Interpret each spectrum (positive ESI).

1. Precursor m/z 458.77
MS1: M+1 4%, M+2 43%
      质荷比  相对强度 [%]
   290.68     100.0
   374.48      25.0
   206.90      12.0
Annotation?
Reads as inorganic or metal-containing ion. A better scan would help confirm this. Confidence 0.78. Elutes at 316 s. Collision energy 35.

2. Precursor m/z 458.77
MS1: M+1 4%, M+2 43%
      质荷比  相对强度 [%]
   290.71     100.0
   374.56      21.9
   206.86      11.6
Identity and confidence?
Reads as inorganic or metal-containing ion. A better scan would help confirm this. Confidence 0.78. Elutes at 315 s. Collision energy 35.

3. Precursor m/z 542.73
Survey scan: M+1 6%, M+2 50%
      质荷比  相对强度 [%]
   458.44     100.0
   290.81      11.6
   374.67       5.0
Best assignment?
Reads as inorganic or metal-containing ion. A better scan would help confirm this. Confidence 0.78. Elutes at 318 s. Collision energy 35.

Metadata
Listed for the study as a whole: Physcomitrium patens, blank sample
Instrument: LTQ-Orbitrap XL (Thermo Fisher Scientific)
Sample metadata: tissue: gametophore; strain: Gransden; organism: Physcomitrium patens
Data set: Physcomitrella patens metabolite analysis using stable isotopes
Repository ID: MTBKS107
